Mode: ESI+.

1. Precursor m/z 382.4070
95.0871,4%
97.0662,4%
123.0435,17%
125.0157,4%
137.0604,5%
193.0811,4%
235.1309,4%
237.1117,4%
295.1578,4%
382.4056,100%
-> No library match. No formula scored well. Retention time: 9.8 min.

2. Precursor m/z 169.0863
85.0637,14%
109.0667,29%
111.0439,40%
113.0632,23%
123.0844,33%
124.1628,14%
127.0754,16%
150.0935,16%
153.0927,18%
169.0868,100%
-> The ion is C9H13O3+. Retention time: 9.8 min.

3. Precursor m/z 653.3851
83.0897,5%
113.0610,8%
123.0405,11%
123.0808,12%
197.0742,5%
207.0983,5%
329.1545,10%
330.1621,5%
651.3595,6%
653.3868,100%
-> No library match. No formula scored well. Retention time: 9.7 min.

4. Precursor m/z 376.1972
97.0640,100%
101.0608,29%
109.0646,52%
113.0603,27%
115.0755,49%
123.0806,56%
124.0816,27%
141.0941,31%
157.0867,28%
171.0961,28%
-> Ion formula probably C17H30NO8+. Retention time: 9.8 min.

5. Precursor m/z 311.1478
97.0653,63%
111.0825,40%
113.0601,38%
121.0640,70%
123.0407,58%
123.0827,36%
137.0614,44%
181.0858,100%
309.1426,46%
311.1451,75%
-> Ion formula probably C14H24NaO6+. A better scan would help confirm this. Retention time: 9.8 min.
Annotated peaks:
m/z 181.0858 C10H13O3+
m/z 121.0640 C8H9O+
m/z 113.0601 C6H9O2+
m/z 97.0653 C6H9O+

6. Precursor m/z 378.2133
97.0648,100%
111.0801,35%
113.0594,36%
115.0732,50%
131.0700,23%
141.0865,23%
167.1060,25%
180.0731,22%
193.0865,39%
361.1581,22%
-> Ion formula probably C17H32NO8+. Retention time: 9.8 min.

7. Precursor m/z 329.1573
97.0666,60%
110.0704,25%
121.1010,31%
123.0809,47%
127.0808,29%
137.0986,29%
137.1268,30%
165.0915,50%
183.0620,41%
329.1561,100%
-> Ion formula probably C14H26NaO7+. Another ion of the same compound would help confirm this. Retention time: 9.8 min.

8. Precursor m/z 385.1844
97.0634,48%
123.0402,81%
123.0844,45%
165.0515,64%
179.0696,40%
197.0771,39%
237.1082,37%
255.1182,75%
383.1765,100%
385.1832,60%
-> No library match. No formula scored well. Retention time: 9.7 min.

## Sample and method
Organism or sample type: Eggerthella lenta
Acquired on: maXis
Preparation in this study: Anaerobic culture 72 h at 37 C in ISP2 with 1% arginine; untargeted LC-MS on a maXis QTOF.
Strain: DSM2243UCSF
Method: maXis
Medium: ISP2 with 1% arginine
Setting: anaerobic, 37 C
Time: 72 h
Study: UCSF E lenta cultures of 30 isolates
Tags: culture
